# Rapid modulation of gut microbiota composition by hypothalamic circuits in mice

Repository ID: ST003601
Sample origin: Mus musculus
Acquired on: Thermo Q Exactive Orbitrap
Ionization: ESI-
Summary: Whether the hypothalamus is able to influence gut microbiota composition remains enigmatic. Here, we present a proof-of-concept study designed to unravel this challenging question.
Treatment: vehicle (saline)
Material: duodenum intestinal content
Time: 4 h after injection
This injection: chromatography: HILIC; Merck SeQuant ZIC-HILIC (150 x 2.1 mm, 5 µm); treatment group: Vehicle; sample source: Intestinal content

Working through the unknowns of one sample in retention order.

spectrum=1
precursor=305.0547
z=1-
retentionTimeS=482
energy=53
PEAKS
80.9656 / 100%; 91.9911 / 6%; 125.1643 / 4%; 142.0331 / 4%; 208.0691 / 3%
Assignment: Formula candidates: C8H17O10S-, score 0.45. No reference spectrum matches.

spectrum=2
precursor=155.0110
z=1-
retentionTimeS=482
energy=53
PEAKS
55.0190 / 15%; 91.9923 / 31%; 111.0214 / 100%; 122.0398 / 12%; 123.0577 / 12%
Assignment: Precursor loses CO2 to 111.0214. By mass alone: 55.0190 C3H3O-. No formula scored well. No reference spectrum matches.

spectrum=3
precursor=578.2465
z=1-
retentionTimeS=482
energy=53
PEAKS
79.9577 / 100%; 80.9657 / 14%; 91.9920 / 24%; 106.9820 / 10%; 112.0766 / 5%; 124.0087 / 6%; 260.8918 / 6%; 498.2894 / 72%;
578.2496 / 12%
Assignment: [M-H]- of C26H45NO9S2; probably Taurochenodeoxycholic acid 3-sulfate, CC(CCC(=O)NCCS(=O)(=O)O)C1CCC2C3C(O)CC4CC(OS(=O)(=O)O)CCC4(C)C3CCC12C or a near isomer. Likely class: Steroids and steroid derivatives.
Assigned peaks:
- m/z 578.2496 C26H44NO9S2- precursor
- m/z 498.2894 C26H44NO6S- (loss of SO3)
- m/z 112.0766 C6H10NO-
- m/z 80.9657 HO3S-
Structure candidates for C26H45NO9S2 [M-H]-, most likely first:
- Taurochenodeoxycholic acid 3-sulfate, CC(CCC(=O)NCCS(=O)(=O)O)C1CCC2C3C(O)CC4CC(OS(=O)(=O)O)CCC4(C)C3CCC12C, p=0.19
- Taurochenodeoxycholic acid 7-sulfate, CC(CCC(=O)NCCS(=O)(=O)O)C1CCC2C3C(OS(=O)(=O)O)CC4CC(O)CCC4(C)C3CCC12C, p=0.18
- taurodeoxycholic acid 3-sulfate, CC(CCC(=O)NCCS(=O)(=O)O)C1CCC2C3CCC4CC(OS(=O)(=O)O)CCC4(C)C3CC(O)C12C, p=0.11
- other, p=0.52

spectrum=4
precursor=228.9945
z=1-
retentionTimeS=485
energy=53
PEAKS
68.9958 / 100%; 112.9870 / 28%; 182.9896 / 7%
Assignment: Tentative composition C4H3F6O4-.
Assigned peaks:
- m/z 182.9896 C3HF6O2- (loss of CH2O2)
- m/z 68.9958 CF3- (loss of C3H3F3O4)

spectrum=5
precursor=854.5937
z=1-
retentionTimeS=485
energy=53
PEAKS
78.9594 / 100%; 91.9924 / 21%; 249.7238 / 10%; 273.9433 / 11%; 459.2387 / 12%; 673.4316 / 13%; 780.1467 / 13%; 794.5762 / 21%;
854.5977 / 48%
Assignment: Ion C47H85NO10P-, likely [M+HCOO]- of C46H84NO8P; structure open. A better scan would help confirm this.
Assigned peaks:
- m/z 854.5977 C47H85NO10P- precursor
- m/z 673.4316 C35H64NO9P-•
- m/z 459.2387 C26H35O7-
- m/z 78.9594 O3P-

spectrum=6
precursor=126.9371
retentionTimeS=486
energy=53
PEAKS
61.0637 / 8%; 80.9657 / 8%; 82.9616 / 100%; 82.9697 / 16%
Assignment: Likely inorganic or metal-containing ion. The spectrum may be mixed.

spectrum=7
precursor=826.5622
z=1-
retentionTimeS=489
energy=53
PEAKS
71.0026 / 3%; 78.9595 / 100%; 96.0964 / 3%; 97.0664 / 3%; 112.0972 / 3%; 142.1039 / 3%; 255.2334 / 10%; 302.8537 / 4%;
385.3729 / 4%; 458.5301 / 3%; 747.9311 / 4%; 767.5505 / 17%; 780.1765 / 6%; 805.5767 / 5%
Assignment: Tentative composition C45H81NO10P-. A better scan would help confirm this.
Assigned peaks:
- m/z 255.2334 C16H31O2-
- m/z 78.9595 O3P-

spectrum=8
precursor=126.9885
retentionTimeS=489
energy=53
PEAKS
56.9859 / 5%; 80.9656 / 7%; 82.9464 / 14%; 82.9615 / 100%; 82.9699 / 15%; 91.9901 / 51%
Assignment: Likely inorganic or metal-containing ion.

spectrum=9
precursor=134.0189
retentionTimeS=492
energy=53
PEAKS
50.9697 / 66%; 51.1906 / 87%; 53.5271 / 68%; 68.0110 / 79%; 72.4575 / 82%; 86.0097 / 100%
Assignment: Tentative composition C5HN4O-. What was isolated is the M+1 isotope of that ion.

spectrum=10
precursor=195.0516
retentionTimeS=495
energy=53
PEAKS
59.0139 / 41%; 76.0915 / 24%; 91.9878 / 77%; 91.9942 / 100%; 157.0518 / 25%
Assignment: Tentative composition C6H11O7-. This spectrum alone may not be enough to confirm it. Much of the strong signal is not assigned to this ion. The spectrum may be mixed.

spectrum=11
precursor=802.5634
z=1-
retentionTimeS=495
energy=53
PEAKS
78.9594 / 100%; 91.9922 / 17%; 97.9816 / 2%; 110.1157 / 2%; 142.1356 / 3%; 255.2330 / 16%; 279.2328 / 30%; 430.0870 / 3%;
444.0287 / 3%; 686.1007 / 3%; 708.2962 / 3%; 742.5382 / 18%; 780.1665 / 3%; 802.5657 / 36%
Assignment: Ion C43H81NO10P-, likely [M+HCOO]- of C42H80NO8P; structure open. Likely class: Glycerophospholipids.
Assigned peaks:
- m/z 802.5657 C43H81NO10P- precursor
- m/z 742.5382 C41H77NO8P- (loss of C2H4O2)
- m/z 279.2328 C18H31O2-
- m/z 255.2330 C16H31O2-
- m/z 78.9594 O3P-

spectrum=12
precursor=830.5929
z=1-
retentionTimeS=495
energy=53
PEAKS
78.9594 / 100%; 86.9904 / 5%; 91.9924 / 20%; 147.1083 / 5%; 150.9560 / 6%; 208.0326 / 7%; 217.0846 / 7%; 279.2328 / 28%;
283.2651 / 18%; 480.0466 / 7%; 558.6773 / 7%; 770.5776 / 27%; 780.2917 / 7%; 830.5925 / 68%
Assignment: A weak lead: PC 36:2, C44H84NO8P, [M+HCOO]-.
Assigned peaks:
- m/z 830.5925 C45H85NO10P- precursor
- m/z 283.2651 C18H35O2-
- m/z 279.2328 C18H31O2-
- m/z 217.0846 C6H18O6P-
- m/z 78.9594 O3P-

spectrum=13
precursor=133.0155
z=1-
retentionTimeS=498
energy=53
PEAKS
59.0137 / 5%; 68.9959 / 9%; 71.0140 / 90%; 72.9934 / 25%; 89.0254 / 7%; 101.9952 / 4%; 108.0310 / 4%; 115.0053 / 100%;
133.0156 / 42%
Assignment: Tentative composition C5HN4O-. A better scan would help confirm this.

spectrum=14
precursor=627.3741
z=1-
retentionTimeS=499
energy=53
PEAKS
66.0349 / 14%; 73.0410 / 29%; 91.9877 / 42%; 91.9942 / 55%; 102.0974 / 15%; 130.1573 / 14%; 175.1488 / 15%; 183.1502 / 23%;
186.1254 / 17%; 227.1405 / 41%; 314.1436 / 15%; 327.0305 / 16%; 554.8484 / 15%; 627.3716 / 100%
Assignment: By mass alone: 73.0410 C2H5N2O-, 66.0349 C4H4N-. No formula scored well. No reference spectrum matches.

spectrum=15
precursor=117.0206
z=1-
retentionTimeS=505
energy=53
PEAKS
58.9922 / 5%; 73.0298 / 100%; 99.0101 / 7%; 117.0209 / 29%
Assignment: Tentative composition C5HN4-. Another ion of the same compound would help confirm this.

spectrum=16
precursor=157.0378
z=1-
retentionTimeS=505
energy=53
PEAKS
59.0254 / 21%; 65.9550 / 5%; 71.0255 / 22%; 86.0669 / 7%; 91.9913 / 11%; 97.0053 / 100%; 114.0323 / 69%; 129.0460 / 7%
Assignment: Precursor loses HNCO to 114.0323. By mass alone: 71.0255 C2H3N2O-. No formula scored well. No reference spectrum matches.

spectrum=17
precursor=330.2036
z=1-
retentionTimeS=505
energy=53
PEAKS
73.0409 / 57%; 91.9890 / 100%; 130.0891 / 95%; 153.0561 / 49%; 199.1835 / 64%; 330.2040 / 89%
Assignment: The ion is C15H28N3O5-. A better scan would help confirm this.

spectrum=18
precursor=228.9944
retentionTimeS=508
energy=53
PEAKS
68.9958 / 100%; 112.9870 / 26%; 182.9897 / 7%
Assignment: Tentative composition C4H3F6O4-.
Assigned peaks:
- m/z 182.9897 C3HF6O2- (loss of CH2O2)
- m/z 68.9958 CF3- (loss of C3H3F3O4)

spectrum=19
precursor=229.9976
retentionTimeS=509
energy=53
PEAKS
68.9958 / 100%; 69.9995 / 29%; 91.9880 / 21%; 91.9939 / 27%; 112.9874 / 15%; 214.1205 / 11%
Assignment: The ion is C4H3F6O4-. What was isolated is the M+1 isotope of that ion.

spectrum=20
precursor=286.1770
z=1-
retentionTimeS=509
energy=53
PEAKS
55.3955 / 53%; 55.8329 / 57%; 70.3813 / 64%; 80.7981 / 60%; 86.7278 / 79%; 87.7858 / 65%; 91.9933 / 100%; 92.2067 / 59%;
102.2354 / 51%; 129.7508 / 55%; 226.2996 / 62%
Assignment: The ion is C13H24N3O4-. A better scan would help confirm this. Much of the strong signal is not assigned to this ion.

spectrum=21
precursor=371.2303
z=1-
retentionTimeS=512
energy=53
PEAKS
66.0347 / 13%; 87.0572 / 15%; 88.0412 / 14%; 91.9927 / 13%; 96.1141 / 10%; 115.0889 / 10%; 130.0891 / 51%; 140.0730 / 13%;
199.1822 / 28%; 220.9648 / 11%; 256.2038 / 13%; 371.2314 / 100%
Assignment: Ion C17H31N4O5-, likely [M-H]- of C17H32N4O5; structure open.

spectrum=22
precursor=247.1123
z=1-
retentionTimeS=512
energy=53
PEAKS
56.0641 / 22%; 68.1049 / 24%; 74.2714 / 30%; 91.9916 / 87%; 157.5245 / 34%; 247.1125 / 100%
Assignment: The ion is C10H19N2O3S-. A better scan would help confirm this.

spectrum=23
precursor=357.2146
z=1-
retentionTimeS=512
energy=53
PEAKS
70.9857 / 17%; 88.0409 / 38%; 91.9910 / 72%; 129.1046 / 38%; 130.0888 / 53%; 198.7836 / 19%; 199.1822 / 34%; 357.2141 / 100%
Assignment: Ion C16H29N4O5-, likely [M-H]- of C16H30N4O5; structure open.
Assigned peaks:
- m/z 357.2141 C16H29N4O5- precursor
- m/z 199.1822 C11H23N2O- (loss of C5H6N2O4)
- m/z 88.0409 C3H6NO2-
Structure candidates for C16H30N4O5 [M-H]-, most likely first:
- Asn-Ile-Ile, CCC(C)C(NC(=O)C(NC(=O)C(N)CC(N)=O)C(C)CC)C(=O)O, p=0.07
- Asn-Leu-Leu, CC(C)CC(NC(=O)C(CC(C)C)NC(=O)C(N)CC(N)=O)C(=O)O, p=0.04
- other, p=0.89

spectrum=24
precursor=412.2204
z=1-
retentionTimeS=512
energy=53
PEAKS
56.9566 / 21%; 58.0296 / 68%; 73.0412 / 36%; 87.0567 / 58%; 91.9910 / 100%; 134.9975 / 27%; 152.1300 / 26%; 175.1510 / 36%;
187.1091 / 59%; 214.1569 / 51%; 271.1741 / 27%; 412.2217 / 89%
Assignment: By mass alone: 87.0567 C3H7N2O-, 73.0412 C2H5N2O-, 58.0296 C2H4NO-. No formula scored well. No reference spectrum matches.

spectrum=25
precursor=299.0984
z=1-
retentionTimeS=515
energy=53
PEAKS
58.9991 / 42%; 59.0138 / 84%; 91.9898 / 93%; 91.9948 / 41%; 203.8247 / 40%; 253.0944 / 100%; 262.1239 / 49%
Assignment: Tentative composition C10H19O10-.

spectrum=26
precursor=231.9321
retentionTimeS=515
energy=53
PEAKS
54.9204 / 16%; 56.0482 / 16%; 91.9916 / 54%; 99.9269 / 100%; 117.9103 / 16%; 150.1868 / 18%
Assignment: Likely inorganic or metal-containing ion. A better scan would help confirm this.

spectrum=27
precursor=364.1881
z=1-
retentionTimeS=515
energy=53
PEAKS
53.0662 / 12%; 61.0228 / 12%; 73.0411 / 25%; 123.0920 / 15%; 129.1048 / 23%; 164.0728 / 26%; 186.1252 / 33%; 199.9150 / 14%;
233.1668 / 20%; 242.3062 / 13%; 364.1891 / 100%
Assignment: Ion C18H26N3O5-, likely [M-H]- of C18H27N3O5; structure open. Likely class: Polypeptides. A better scan would help confirm this.
Assigned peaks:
- m/z 364.1891 C18H26N3O5- precursor
- m/z 233.1668 C14H21N2O- (loss of C4H5NO4)
- m/z 186.1252 C8H16N3O2- (loss of C10H10O3)
- m/z 164.0728 C9H10NO2-
- m/z 123.0920 C7H11N2-
- m/z 73.0411 C2H5N2O-
Structure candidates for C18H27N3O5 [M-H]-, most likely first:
- Ser-Leu-Phe, CC(C)CC(NC(=O)C(N)CO)C(=O)NC(Cc1ccccc1)C(=O)O, p=0.15
- Ser-Ile-Phe, CCC(C)C(NC(=O)C(N)CO)C(=O)NC(Cc1ccccc1)C(=O)O, p=0.07
- other, p=0.78

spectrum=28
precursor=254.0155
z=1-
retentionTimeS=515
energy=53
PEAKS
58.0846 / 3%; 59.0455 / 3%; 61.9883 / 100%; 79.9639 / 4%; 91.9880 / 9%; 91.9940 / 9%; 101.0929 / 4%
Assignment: Formula candidates: C7H12NO5S2-, score 0.14. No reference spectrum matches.

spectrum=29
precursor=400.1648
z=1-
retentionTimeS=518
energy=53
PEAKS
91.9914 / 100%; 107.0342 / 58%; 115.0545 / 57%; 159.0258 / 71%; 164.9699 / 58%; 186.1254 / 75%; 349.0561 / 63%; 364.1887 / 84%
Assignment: [M+Cl]- of C18H27N3O5; a weak lead is Leu-Ser-Phe, CC(C)CC(N)C(=O)NC(CO)C(=O)NC(Cc1ccccc1)C(=O)O or something close to it. Likely class: Polypeptides. Another ion of the same compound would help confirm this.
Assigned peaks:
- m/z 364.1887 C18H26N3O5- (loss of HCl)
- m/z 186.1254 C8H16N3O2-
- m/z 115.0545 C9H7-
- m/z 107.0342 C3H7O4-
- m/z 91.9914 C2H3ClNO-
